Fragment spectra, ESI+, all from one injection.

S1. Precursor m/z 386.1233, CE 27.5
{"ions": [[177.0547, 100, "C10H9O3+"], [145.0285, 57, "C9H5O2+"], [117.0338, 25, "C8H5O+"], [70.0659, 15, "C4H8N+"], [89.0392, 9, "C7H5+"], [149.0598, 8, "C9H9O2+"], [118.0687, 4], [121.0649, 4], [137.0600, 3], [178.0583, 3], [135.0441, 2], [186.0546, 2], [201.0547, 2]]}
Annotation: Ion C20H20NO7+, likely [M+H]+ of C20H19NO7; structure open. Confidence 0.70.

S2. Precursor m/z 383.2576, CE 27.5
{"ions": [[93.0704, 100, "C7H9+"], [221.1533, 83, "C14H21O2+"], [383.2578, 71, "C25H35O3+ precursor"], [105.0703, 69, "C8H9+"], [91.0546, 49, "C7H7+"], [119.0857, 48, "C9H11+"], [165.0909, 44, "C10H13O2+"], [67.0549, 44, "C5H7+"], [95.0862, 43, "C7H11+"], [157.1012, 40, "C12H13+"], [107.0861, 40, "C8H11+"], [149.0963, 37, "C10H13O+"], [109.1015, 36, "C8H13+"], [145.1012, 35, "C11H13+"]]}
Annotation: Ion C25H35O3+, likely [M+H]+ of C25H34O3; structure open. Likely class: Prenol lipids. Confidence 0.74.
Structure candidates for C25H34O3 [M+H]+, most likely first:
- 5,6-epoxy-3-hydroxy-5,6-dihydro-12'-apo-beta-caroten-12'-al, CC(C=O)=CC=CC=C(C)C=CC=C(C)C=CC12OC1(C)CC(O)CC2(C)C, p=0.25
- CC(C=O)=CC=CC=C(C)C=CC=C(C)C=C=C1C(C)(C)CC(O)CC1(C)O, p=0.04
- CC(C=CC=C(C)C=CC1=C(C)C(=O)C(O)CC1(C)C)=CC=CC=C(C)CO (in silico), p=0.03
- none of these, p=0.68

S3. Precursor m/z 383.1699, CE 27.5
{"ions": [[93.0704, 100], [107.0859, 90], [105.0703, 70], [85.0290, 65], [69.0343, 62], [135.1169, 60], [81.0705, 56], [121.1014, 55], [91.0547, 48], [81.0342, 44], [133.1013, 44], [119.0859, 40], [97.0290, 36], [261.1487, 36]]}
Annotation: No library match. No formula scored well. Small ions: 135.1169 C10H15+, 133.1013 C10H13+, 121.1014 C9H13+, 119.0859 C9H11+, 107.0859 C8H11+, 105.0703 C8H9+, 97.0290 C5H5O2+, 93.0704 C7H9+, 91.0547 C7H7+, 85.0290 C4H5O2+. Often a marker: 91.0547 (benzyl or tropylium); isomers are possible.

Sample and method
Source given for the study: Portulaca oleracea
MS platform: Q Exactive
Study: Reference metabolome of Portulaca oleracea, several tissues, redundant spectra removed
